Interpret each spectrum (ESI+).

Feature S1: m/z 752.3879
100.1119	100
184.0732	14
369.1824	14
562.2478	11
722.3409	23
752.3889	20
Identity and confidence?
Small ions: 100.1119 C6H14N+. Ranked ion formulas (unconfirmed): C40H60NNaO9P+ (74% of fragment height). Retention 28.8 min.

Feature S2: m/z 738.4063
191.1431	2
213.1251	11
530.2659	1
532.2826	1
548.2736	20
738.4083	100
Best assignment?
Ranked ion formulas (unconfirmed): C42H57N3NaO7+ (100% of fragment height). Retention 28.9 min.

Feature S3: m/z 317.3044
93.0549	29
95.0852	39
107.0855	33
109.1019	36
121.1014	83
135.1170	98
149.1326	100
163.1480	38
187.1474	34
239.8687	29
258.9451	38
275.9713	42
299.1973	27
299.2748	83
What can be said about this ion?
Tentatively the lipid MG O-16:0 (C19H40O3, [M+H]+). Retention 28.6 min.
Peaks:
- 163.1480 = C12H19+
- 149.1326 = C11H17+
- 135.1170 = C10H15+
- 121.1014 = C9H13+
- 109.1019 = C8H13+
- 107.0855 = C8H11+
- 95.0852 = C7H11+
- 93.0549 = C3H9O3+

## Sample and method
Source: Homo sapiens
Instrument: LTQ Orbitrap Velos
Study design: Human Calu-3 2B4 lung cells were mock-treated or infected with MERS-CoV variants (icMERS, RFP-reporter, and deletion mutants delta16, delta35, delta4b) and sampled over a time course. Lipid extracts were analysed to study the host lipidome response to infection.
Method: lipidomics, positive mode
Treatment: icMERS-CoV infection
Material: Calu-3 2B4 cells
Time: 3 hours
Data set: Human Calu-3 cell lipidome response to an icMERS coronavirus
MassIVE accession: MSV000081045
